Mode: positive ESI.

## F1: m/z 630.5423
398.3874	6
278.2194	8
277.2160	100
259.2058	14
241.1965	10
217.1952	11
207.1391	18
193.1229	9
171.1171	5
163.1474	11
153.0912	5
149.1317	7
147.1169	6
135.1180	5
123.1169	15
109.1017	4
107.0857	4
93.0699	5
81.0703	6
C40H72NO4+; most likely C40H68O4 as [M+NH4]+. No structure assigned. RT 19.3 min.
Assigned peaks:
  81.0703 = C6H9+
  93.0699 = C7H9+
  107.0857 = C8H11+
  109.1017 = C8H13+
  123.1169 = C9H15+
  149.1317 = C11H17+
  153.0912 = C9H13O2+
  163.1474 = C12H19+
  171.1171 = C13H15+
  193.1229 = C12H17O2+
  217.1952 = C16H25+
  259.2058 = C18H27O+
  277.2160 = C18H29O2+

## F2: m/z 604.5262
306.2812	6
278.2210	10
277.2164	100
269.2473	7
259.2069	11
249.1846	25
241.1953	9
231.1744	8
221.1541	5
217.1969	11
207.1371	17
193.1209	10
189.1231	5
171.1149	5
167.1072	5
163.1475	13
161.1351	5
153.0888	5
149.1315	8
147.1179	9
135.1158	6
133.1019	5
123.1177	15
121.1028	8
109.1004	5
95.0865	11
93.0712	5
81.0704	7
Tentatively CCC=CCC=CCC=CCC=CCCCCC(=O)OC(CCCCCC)CCCCCCCCCCCCC(=O)O or a related isomer (C38H66O4, [M+NH4]+). RT 19.3 min.
Assigned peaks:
  81.0704 = C6H9+
  109.1004 = C8H13+
  149.1315 = C11H17+
  163.1475 = C12H19+
  167.1072 = C10H15O2+
  193.1209 = C12H17O2+
  207.1371 = C13H19O2+
  221.1541 = C14H21O2+
  231.1744 = C16H23O+
  241.1953 = C18H25+
  249.1846 = C16H25O2+
  269.2473 = C17H33O2+
  277.2164 = C18H29O2+

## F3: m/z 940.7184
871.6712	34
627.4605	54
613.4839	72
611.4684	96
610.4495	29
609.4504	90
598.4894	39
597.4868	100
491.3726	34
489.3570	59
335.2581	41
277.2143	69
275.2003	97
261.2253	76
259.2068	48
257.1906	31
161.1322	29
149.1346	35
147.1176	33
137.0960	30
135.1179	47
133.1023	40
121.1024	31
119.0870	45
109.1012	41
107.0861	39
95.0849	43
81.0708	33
Tentative composition C57H98NO9+. RT 19.4 min.
Assigned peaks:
  95.0849 = C7H11+
  107.0861 = C8H11+
  109.1012 = C8H13+
  137.0960 = C9H13O+
  257.1906 = C18H25O+
  275.2003 = C18H27O2+
  277.2143 = C18H29O2+
  335.2581 = C21H35O3+
  489.3570 = C30H49O5+
  491.3726 = C30H51O5+
  597.4868 = C39H65O4+
  609.4504 = C39H61O5+
  611.4684 = C39H63O5+
  613.4839 = C39H65O5+
  627.4605 = C39H63O6+
  871.6712 = C56H89NO6+•

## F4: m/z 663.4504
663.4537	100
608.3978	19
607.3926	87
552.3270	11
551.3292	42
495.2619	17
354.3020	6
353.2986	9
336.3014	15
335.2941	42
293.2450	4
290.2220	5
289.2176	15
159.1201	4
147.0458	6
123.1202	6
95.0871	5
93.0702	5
Tentatively Tris(2,4-di-tert-butylphenyl)phosphate, CC(C)(C)c1ccc(OP(=O)(Oc2ccc(C(C)(C)C)cc2C(C)(C)C)Oc2ccc(C(C)(C)C)cc2C(C)(C)C)c(C(C)(C)C)c1 or a related isomer (C42H63O4P, [M+H]+). Class: Organic phosphoric acids and derivatives. RT 19.4 min.
Chance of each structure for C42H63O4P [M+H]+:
  Tris(2,4-di-tert-butylphenyl)phosphate, CC(C)(C)c1ccc(OP(=O)(Oc2ccc(C(C)(C)C)cc2C(C)(C)C)Oc2ccc(C(C)(C)C)cc2C(C)(C)C)c(C(C)(C)C)c1: 40%
  not listed: 60%
Assigned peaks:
  93.0702 = C7H9+
  495.2619 = C30H40O4P+
  551.3292 = C34H48O4P+
  607.3926 = C38H56O4P+ (loss of C4H8)
  663.4537 = C42H64O4P+ (precursor)

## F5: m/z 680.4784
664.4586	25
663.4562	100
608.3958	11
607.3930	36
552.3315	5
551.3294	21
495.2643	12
Tentative composition C42H67NO4P+. This scan alone may not settle the call. RT 19.5 min.

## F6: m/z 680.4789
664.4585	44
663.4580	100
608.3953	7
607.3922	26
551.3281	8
Tentative composition C42H67NO4P+. This scan alone may not settle the call. RT 19.5 min.

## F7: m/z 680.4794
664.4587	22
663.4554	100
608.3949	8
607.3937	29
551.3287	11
Tentatively Tris(2,4-di-tert-butylphenyl)phosphate, CC(C)(C)c1ccc(OP(=O)(Oc2ccc(C(C)(C)C)cc2C(C)(C)C)Oc2ccc(C(C)(C)C)cc2C(C)(C)C)c(C(C)(C)C)c1 (C42H63O4P, [M+NH4]+). This scan alone may not settle the call. RT 19.5 min.
Chance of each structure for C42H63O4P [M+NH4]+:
  Tris(2,4-di-tert-butylphenyl)phosphate, CC(C)(C)c1ccc(OP(=O)(Oc2ccc(C(C)(C)C)cc2C(C)(C)C)Oc2ccc(C(C)(C)C)cc2C(C)(C)C)c(C(C)(C)C)c1: 66%
  not listed: 34%
Assigned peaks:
  551.3287 = C34H48O4P+
  663.4554 = C42H64O4P+ (loss of NH3)

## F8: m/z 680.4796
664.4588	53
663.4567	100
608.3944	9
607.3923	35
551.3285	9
Tentative composition C42H67NO4P+. This scan alone may not settle the call. RT 19.5 min.

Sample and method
Source given for the study: eudicotyledons
Instrument: Maxis II q-TOF
Preparation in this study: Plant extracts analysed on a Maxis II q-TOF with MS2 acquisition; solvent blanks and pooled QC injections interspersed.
Title: Various plant parts
